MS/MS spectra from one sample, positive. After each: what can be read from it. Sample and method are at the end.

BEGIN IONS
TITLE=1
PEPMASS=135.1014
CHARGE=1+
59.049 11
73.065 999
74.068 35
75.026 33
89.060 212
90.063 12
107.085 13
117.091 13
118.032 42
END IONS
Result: Precursor loses C2H6O to 89.060. Assigned ions: 89.060 C4H9O2+, 73.065 C4H9O+. [M+H]+ of C6H14O3, probably 2-(2-Ethoxyethoxy)ethanol, CCOCCOCCO. RT = 3.9 min.
Chance of each structure for C6H14O3 [M+H]+: 2-(2-Ethoxyethoxy)ethanol, CCOCCOCCO (80%); not listed (20%)

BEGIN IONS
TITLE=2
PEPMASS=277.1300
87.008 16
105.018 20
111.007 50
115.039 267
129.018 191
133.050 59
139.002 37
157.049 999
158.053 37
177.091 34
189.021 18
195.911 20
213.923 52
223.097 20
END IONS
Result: Low-mass fragments fit 157.049 C7H9O4+, 133.050 C5H9O4+, 115.039 C5H7O3+. No confident formula. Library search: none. RT = 3.8 min

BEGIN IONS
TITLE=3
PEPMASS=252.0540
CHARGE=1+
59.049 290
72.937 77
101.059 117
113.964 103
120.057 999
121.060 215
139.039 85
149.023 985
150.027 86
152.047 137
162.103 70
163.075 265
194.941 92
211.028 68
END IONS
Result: Low-mass fragments fit 101.059 C5H9O2+, 59.049 C3H7O+. No confident formula. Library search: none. RT = 3.9 min

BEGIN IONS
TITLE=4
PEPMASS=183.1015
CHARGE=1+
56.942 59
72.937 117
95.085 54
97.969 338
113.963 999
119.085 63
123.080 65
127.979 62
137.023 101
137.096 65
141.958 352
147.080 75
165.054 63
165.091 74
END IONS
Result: Assigned ions: 165.091 C10H13O2+, 147.080 C10H11O+. Ion formula probably C10H15O3+. Much of the strong signal is not assigned to this ion. RT = 3.8 min

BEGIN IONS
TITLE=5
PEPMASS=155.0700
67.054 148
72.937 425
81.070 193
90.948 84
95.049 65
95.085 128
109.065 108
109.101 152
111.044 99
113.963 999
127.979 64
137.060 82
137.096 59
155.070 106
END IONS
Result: Precursor loses CH2O2 to 109.065, C2H2O3 to 81.070. Fragments: 111.044 C6H7O2+, 109.065 C7H9O+, 81.070 C6H9+, 67.054 C5H7+. Ion C8H11O3+, likely [M+H]+ of C8H10O3; structure open. Much of the strong signal is not assigned to this ion. RT = 3.9 min

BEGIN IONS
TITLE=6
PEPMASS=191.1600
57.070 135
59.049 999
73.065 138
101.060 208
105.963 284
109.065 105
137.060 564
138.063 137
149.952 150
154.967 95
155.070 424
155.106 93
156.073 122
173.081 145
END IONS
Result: No confident formula. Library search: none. RT = 3.9 min

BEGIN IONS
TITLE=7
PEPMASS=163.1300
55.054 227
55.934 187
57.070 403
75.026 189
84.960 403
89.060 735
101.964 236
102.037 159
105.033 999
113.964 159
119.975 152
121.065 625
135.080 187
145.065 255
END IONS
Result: Low-mass fragments fit 89.060 C4H9O2+. No confident formula. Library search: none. RT = 3.9 min

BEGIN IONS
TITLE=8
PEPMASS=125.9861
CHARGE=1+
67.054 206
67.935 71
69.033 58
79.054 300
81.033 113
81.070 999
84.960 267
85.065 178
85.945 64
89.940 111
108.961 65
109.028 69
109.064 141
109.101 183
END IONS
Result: No confident formula. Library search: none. RT = 3.8 min

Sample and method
Listed for the study as a whole: Bacteria, Fungi
Mass spectrometer: Q Exactive Plus
Preparation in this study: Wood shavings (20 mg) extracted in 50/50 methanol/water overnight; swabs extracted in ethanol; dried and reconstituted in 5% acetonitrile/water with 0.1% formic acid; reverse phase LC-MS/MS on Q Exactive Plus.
Sample metadata: method: reverse phase LC-MS/MS, Q Exactive Plus; material: wood shavings extract; extract: 50% methanol soak
Dataset: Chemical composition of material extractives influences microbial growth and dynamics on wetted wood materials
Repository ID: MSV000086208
